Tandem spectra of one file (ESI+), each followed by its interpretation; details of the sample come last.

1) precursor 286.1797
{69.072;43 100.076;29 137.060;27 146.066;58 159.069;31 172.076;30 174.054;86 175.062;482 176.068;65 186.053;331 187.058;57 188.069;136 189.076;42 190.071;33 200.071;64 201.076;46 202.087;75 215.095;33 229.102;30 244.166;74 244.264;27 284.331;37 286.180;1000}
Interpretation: Likely formula C18H23NO2 ([M+H]+, ion C18H24NO2+). This scan alone may not settle the call. Estimated probability 0.70. Retention 11.2 min.
Assigned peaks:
  286.180 C18H24NO2+ precursor
  202.087 C12H12NO2+
  200.071 C12H10NO2+
  188.069 C11H10NO2+
  175.062 C10H9NO2+•
  174.054 C10H8NO2+
  172.076 C11H10NO+
  137.060 C8H9O2+
  100.076 C5H10NO+
Ranked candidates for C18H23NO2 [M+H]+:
  1-hydroxy-2-(non-1-en-1-yl)quinolin-4-one, CCCCCCCC=Cc1cc(=O)c2ccccc2n1O: 0.08
  1-hydroxy-2-[(E)-non-2-enyl]quinolin-4-one, CCCCCCC=CCc1cc(=O)c2ccccc2n1O: 0.03
  other: 0.89

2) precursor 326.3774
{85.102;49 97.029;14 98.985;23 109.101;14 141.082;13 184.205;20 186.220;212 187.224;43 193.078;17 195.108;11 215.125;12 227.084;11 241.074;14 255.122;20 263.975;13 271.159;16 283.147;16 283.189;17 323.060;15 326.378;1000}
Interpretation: Likely formula C22H48N ([M]+, ion C22H48N+). Likely class: Organonitrogen compounds. Estimated probability 0.81. Retention 11.8 min.
Assigned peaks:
  326.378 C22H48N+ precursor
  186.220 C12H28N+
  184.205 C12H26N+
  85.102 C6H13+
Ranked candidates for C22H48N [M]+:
  Didecyl-dimethylammonium, CCCCCCCCCC[N+](C)(C)CCCCCCCCCC: 0.30
  other: 0.70

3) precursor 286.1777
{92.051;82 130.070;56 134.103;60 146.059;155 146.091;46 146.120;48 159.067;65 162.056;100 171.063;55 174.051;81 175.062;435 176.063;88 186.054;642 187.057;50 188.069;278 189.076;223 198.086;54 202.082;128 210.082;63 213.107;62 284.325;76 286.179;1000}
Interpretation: Ion formula probably C18H24NO2+. This scan alone may not settle the call. Estimated probability 0.85. Retention 11.6 min.
Assigned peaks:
  286.179 C18H24NO2+ precursor
  186.054 C11H8NO2+
  175.062 C10H9NO2+•
  159.067 C10H9NO+•
  146.059 C9H8NO+
Ranked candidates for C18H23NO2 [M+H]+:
  1-hydroxy-2-(non-1-en-1-yl)quinolin-4-one, CCCCCCCC=Cc1cc(=O)c2ccccc2n1O: 0.11
  3-(3-cyclohexylpropyl)-4-hydroxy-1H-quinolin-2-one, O=c1[nH]c2ccccc2c(O)c1CCCC1CCCCC1: 0.04
  other: 0.85

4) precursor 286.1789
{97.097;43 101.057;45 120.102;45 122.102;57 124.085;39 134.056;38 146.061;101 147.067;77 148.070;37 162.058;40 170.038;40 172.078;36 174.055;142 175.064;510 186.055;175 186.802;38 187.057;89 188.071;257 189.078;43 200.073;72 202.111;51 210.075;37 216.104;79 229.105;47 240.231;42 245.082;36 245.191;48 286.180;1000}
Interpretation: Likely formula C18H23NO2 ([M+H]+, ion C18H24NO2+). Likely class: Quinolines and derivatives. Estimated probability 0.89. Retention 11.5 min.
Assigned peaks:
  286.180 C18H24NO2+ precursor
  188.071 C11H10NO2+
  186.055 C11H8NO2+
  175.064 C10H9NO2+•
  174.055 C10H8NO2+
  147.067 C9H9NO+•
  146.061 C9H8NO+
  120.102 C5H14NO2+
Ranked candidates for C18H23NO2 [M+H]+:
  1-hydroxy-2-(non-1-en-1-yl)quinolin-4-one, CCCCCCCC=Cc1cc(=O)c2ccccc2n1O: 0.30
  CCCCCCCC=Cc1[nH]c2ccccc2c(=O)c1O (in silico): 0.12
  other: 0.58

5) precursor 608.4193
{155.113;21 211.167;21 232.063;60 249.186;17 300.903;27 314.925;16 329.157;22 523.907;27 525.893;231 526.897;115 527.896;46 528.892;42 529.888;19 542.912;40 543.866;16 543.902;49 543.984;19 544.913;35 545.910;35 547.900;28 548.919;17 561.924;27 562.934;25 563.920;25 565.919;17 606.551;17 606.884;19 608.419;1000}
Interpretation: Ion formula probably C36H60NNaO3P+. Another ion of the same compound would help confirm this. Retention 11.3 min.

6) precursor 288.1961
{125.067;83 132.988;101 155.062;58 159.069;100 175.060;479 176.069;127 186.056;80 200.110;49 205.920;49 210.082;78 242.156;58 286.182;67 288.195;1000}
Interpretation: Ion formula probably C18H26NO2+. Retention 11.9 min.

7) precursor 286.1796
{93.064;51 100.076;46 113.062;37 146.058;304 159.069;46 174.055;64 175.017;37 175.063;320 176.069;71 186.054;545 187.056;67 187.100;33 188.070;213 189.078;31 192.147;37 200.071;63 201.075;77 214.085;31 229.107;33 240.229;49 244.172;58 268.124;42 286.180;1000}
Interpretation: Likely formula C18H23NO2 ([M+H]+, ion C18H24NO2+). This scan alone may not settle the call. Estimated probability 0.70. Retention 11.2 min.
Assigned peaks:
  286.180 C18H24NO2+ precursor
  214.085 C13H12NO2+
  200.071 C12H10NO2+
  188.070 C11H10NO2+
  186.054 C11H8NO2+
  175.063 C10H9NO2+•
  174.055 C10H8NO2+
  100.076 C5H10NO+
Ranked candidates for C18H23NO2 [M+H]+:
  1-hydroxy-2-(non-1-en-1-yl)quinolin-4-one, CCCCCCCC=Cc1cc(=O)c2ccccc2n1O: 0.08
  1-hydroxy-2-[(E)-non-2-enyl]quinolin-4-one, CCCCCCC=CCc1cc(=O)c2ccccc2n1O: 0.03
  other: 0.89

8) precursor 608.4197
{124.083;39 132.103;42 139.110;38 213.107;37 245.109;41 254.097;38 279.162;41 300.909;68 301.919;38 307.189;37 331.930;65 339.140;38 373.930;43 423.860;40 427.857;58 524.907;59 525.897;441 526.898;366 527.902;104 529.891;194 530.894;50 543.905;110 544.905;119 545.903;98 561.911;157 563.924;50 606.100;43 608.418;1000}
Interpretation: Ion formula probably C36H60NNaO3P+. Another ion of the same compound would help confirm this. Much of the strong signal is not assigned to this ion. Retention 11.3 min.

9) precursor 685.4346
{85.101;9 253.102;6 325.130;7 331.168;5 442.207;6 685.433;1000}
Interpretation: [M+Na]+ of C42H63O4P, probably Tris(2,4-di-tert-butylphenyl)phosphate, CC(C)(C)c1ccc(OP(=O)(Oc2ccc(C(C)(C)C)cc2C(C)(C)C)Oc2ccc(C(C)(C)C)cc2C(C)(C)C)c(C(C)(C)C)c1. Likely class: Organic phosphoric acids and derivatives. Another ion of the same compound would help confirm this. Estimated probability 0.78. Retention 12.0 min.
Assigned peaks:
  685.433 C42H63NaO4P+ precursor
  253.102 C20H13+
  85.101 C6H13+

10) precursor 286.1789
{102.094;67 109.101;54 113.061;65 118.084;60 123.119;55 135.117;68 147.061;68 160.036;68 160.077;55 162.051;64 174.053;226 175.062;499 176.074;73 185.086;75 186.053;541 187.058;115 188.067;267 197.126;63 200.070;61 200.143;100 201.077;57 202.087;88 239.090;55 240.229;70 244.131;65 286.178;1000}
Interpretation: Likely formula C18H23NO2 ([M+H]+, ion C18H24NO2+). Estimated probability 0.72. Retention 11.6 min.
Assigned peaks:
  286.178 C18H24NO2+ precursor
  244.131 C15H18NO2+
  202.087 C12H12NO2+
  201.077 C12H11NO2+•
  200.143 C14H18N+
  200.070 C12H10NO2+
  186.053 C11H8NO2+
  175.062 C10H9NO2+•
  135.117 C10H15+
  109.101 C8H13+
Ranked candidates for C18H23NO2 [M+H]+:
  1-hydroxy-2-(non-1-en-1-yl)quinolin-4-one, CCCCCCCC=Cc1cc(=O)c2ccccc2n1O: 0.23
  CC1(C)CC(=Cc2nc3cc(O)ccc3o2)CC(C)(C)C1: 0.04
  2-dec-1-enylisoindole-1,3-dione, CCCCCCCCC=CN1C(=O)c2ccccc2C1=O: 0.03
  other: 0.70

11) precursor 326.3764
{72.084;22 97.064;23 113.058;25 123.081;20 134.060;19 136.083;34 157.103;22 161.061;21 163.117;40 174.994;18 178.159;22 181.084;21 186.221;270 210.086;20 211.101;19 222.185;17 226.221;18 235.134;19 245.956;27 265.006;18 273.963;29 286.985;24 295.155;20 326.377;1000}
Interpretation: Tentatively Didecyl-dimethylammonium, CCCCCCCCCC[N+](C)(C)CCCCCCCCCC or a related isomer (C22H48N, [M]+). Estimated probability 0.58. Retention 11.2 min.
Assigned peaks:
  326.377 C22H48N+ precursor
  186.221 C12H28N+
Ranked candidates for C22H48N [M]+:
  Didecyl-dimethylammonium, CCCCCCCCCC[N+](C)(C)CCCCCCCCCC: 0.34
  other: 0.66

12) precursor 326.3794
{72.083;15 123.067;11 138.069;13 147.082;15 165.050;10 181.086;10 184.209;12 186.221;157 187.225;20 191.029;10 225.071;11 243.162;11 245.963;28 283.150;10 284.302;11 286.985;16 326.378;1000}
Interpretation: Tentatively Didecyl-dimethylammonium, CCCCCCCCCC[N+](C)(C)CCCCCCCCCC or a related isomer (C22H48N, [M]+). Likely class: Organonitrogen compounds. This scan alone may not settle the call. Estimated probability 0.54. Retention 12.3 min.
Assigned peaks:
  326.378 C22H48N+ precursor
  186.221 C12H28N+
Ranked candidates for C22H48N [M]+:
  Didecyl-dimethylammonium, CCCCCCCCCC[N+](C)(C)CCCCCCCCCC: 0.27
  decyl-dimethyl-(8-methylnonyl)azanium, CCCCCCCCCC[N+](C)(C)CCCCCCCC(C)C: 0.03
  other: 0.70

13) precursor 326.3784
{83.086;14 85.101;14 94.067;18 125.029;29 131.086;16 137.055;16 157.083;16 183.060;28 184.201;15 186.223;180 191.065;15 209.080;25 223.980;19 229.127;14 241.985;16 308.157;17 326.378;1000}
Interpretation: Ion formula probably C22H48N+. Retention 11.5 min.

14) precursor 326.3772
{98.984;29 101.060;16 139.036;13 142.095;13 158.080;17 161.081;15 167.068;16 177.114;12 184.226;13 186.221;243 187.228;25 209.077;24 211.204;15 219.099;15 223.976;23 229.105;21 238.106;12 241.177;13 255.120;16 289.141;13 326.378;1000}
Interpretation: Tentatively Didecyl-dimethylammonium, CCCCCCCCCC[N+](C)(C)CCCCCCCCCC or a related isomer (C22H48N, [M]+). Likely class: Organonitrogen compounds. Estimated probability 0.60. Retention 11.4 min.
Assigned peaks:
  326.378 C22H48N+ precursor
  186.221 C12H28N+
Ranked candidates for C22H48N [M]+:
  Didecyl-dimethylammonium, CCCCCCCCCC[N+](C)(C)CCCCCCCCCC: 0.34
  other: 0.66

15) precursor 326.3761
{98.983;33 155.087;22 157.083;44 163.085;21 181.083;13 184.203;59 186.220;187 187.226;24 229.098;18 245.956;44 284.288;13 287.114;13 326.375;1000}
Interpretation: [M]+ of C22H48N; probably Didecyl-dimethylammonium, CCCCCCCCCC[N+](C)(C)CCCCCCCCCC or a near isomer. Retention 12.1 min.

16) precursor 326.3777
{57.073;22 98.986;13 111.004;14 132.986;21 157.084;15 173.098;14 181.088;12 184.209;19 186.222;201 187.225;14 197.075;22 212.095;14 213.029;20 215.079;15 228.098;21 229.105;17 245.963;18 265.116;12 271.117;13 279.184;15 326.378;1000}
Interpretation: Tentatively Didecyl-dimethylammonium, CCCCCCCCCC[N+](C)(C)CCCCCCCCCC or a related isomer (C22H48N, [M]+). Likely class: Organonitrogen compounds. Estimated probability 0.58. Retention 11.8 min.
Assigned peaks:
  326.378 C22H48N+ precursor
  186.222 C12H28N+
Ranked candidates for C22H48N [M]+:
  Didecyl-dimethylammonium, CCCCCCCCCC[N+](C)(C)CCCCCCCCCC: 0.34
  other: 0.66

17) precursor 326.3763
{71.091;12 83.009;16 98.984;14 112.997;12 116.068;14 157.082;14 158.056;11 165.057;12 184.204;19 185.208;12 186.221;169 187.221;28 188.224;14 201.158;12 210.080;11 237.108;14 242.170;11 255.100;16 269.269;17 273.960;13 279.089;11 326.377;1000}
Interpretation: Tentatively Didecyl-dimethylammonium, CCCCCCCCCC[N+](C)(C)CCCCCCCCCC or a related isomer (C22H48N, [M]+). Likely class: Organonitrogen compounds. Estimated probability 0.58. Retention 11.8 min.
Assigned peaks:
  326.377 C22H48N+ precursor
  186.221 C12H28N+
  184.204 C12H26N+
Ranked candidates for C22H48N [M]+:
  Didecyl-dimethylammonium, CCCCCCCCCC[N+](C)(C)CCCCCCCCCC: 0.34
  other: 0.66

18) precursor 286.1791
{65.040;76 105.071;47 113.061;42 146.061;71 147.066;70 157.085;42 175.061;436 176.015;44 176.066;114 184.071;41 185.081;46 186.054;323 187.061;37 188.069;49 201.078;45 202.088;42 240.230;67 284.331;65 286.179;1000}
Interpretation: Likely formula C18H23NO2 ([M+H]+, ion C18H24NO2+). This scan alone may not settle the call. Estimated probability 0.90. Retention 11.6 min.
Assigned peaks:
  286.179 C18H24NO2+ precursor
  201.078 C12H11NO2+•
  188.069 C11H10NO2+
  186.054 C11H8NO2+
  175.061 C10H9NO2+•
  146.061 C9H8NO+
  105.071 C8H9+
Ranked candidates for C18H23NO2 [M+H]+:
  1-hydroxy-2-(non-1-en-1-yl)quinolin-4-one, CCCCCCCC=Cc1cc(=O)c2ccccc2n1O: 0.28
  CCCCCCCC=Cc1[nH]c2ccccc2c(=O)c1O (in silico): 0.10
  other: 0.62

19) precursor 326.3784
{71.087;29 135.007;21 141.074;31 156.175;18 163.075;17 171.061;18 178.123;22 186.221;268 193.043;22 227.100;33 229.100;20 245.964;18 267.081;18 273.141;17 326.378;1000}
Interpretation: Ion formula probably C22H48N+. Likely class: Organonitrogen compounds. Estimated probability 0.71. Retention 12.1 min.
Assigned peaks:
  326.378 C22H48N+ precursor
  186.221 C12H28N+
  156.175 C10H22N+
Ranked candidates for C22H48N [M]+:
  Didecyl-dimethylammonium, CCCCCCCCCC[N+](C)(C)CCCCCCCCCC: 0.30
  other: 0.70

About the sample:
Species: Pseudomonas aeruginosa
MS platform: impact
This injection: porcine gastric mucin % w/v: 0.5; strain: PAO1; time: 72 h; medium: SCFM3 artificial sputum medium; setting: static 24-well plate, 37 C
Data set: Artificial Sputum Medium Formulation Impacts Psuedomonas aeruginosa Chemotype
